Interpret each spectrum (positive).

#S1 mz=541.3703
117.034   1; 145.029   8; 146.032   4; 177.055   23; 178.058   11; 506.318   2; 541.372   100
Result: Ion C28H54NaO8+, likely [M+Na]+ of C28H54O8; structure open. This ion alone may not settle the call. Observed at 324 s.
Annotated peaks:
145.029 C9H5O2+
177.055 C10H9O3+
541.372 precursor

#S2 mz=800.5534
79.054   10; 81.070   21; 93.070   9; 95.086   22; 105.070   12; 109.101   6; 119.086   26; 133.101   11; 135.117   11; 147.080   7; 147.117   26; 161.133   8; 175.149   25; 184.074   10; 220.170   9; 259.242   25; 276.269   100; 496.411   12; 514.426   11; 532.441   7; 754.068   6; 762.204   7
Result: Small ions: 147.117 C11H15+, 135.117 C10H15+, 133.101 C10H13+, 119.086 C9H11+, 109.101 C8H13+, 105.070 C8H9+, 95.086 C7H11+, 93.070 C7H9+, 81.070 C6H9+, 79.054 C6H7+. Observed at 325 s.

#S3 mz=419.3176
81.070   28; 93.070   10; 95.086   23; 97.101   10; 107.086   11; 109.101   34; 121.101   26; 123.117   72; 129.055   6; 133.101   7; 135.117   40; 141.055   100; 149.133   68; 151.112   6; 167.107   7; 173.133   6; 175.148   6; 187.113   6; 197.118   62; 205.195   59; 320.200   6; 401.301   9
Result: Ion C26H43O4+, likely [M+H]+ of C26H42O4; structure open. Observed at 325 s.
Annotated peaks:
81.070 C6H9+
93.070 C7H9+
95.086 C7H11+
97.101 C7H13+
107.086 C8H11+
109.101 C8H13+
121.101 C9H13+
123.117 C9H15+
129.055 C6H9O3+
133.101 C10H13+
135.117 C10H15+
141.055 C7H9O3+
149.133 C11H17+
151.112 C10H15O+
167.107 C10H15O2+
173.133 C13H17+
175.148 C13H19+
187.113 C13H15O+
197.118 C11H17O3+
205.195 C15H25+

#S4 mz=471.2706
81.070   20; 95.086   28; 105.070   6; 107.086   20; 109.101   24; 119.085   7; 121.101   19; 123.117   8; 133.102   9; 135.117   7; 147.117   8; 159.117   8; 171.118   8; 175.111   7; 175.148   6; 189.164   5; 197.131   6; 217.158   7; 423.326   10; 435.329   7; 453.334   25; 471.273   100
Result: Small ions: 171.118 C13H15+, 159.117 C12H15+, 147.117 C11H15+, 135.117 C10H15+, 133.102 C10H13+, 123.117 C9H15+, 121.101 C9H13+, 119.085 C9H11+, 109.101 C8H13+, 107.086 C8H11+, 105.070 C8H9+, 95.086 C7H11+, 81.070 C6H9+. Observed at 332 s.

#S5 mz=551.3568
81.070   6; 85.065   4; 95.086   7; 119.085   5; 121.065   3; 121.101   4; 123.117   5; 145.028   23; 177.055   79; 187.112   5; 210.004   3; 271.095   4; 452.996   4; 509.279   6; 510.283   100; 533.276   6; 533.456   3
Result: Best ion formula, uncertain: C29H52NaO8+. This ion alone may not settle the call. Observed at 335 s.
Annotated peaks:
81.070 C6H9+
95.086 C7H11+
119.085 C9H11+
123.117 C9H15+
145.028 C9H5O2+
177.055 C10H9O3+
187.112 C13H15O+

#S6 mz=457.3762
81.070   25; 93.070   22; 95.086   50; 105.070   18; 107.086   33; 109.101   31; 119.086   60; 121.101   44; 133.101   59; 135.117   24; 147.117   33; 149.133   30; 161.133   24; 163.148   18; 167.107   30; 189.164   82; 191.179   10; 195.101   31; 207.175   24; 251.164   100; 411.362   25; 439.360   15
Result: Small ions: 163.148 C12H19+, 161.133 C12H17+, 149.133 C11H17+, 147.117 C11H15+, 135.117 C10H15+, 133.101 C10H13+, 121.101 C9H13+, 119.086 C9H11+, 109.101 C8H13+, 107.086 C8H11+, 105.070 C8H9+, 95.086 C7H11+, 93.070 C7H9+, 81.070 C6H9+. Ranked ion formulas (unconfirmed): C24H49N4O4+ (96% of fragment height). Observed at 339 s.

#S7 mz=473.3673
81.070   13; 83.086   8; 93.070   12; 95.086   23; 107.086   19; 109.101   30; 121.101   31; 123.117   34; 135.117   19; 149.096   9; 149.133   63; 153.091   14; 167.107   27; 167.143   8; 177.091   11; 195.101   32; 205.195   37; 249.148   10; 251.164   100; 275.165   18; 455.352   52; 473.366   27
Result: Small ions: 149.133 C11H17+, 149.096 C10H13O+, 135.117 C10H15+, 123.117 C9H15+, 121.101 C9H13+, 109.101 C8H13+, 107.086 C8H11+, 95.086 C7H11+, 93.070 C7H9+, 83.086 C6H11+, 81.070 C6H9+. Observed at 342 s.

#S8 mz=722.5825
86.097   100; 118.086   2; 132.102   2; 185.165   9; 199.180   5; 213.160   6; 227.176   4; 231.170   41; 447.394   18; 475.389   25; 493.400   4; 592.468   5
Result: Best ion formula, uncertain: C40H76N5O6+. A better scan would help confirm this. Observed at 360 s.
Annotated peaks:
86.097 C5H12N+
185.165 C10H21N2O+
199.180 C11H23N2O+
213.160 C11H21N2O2+
231.170 C11H23N2O3+
447.394 C28H51N2O2+
592.468 C34H62N3O5+

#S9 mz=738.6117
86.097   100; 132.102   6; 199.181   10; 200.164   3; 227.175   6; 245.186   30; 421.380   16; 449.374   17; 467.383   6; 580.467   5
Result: Small ions: 86.097 C5H12N+. Often a marker: 86.097 (leucine or isoleucine immonium); isomers are possible. Observed at 363 s.

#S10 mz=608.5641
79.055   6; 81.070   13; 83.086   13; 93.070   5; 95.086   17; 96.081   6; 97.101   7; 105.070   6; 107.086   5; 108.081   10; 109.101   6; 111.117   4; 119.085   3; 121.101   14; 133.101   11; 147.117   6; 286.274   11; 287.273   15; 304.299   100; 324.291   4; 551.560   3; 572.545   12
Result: Ranked ion formulas (unconfirmed): C38H74NO4+ (95% of fragment height). Assuming C38H74NO4+: peaks explained: 304.299 C21H38N+, 287.273 C21H35+, 286.274 C17H36NO2+, 147.117 C11H15+, 133.101 C10H13+, 121.101 C9H13+, 109.101 C8H13+, 107.086 C8H11+, 105.070 C8H9+, 97.101 C7H13+, 95.086 C7H11+, 93.070 C7H9+, 83.086 C6H11+, 81.070 C6H9+, 79.055 C6H7+. Observed at 369 s.

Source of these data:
Organism or sample type: Cucumis melo
Mass spectrometer: Q Exactive
Treatment: Bacillus FZB42
Material: root
Data set: bacterized plants
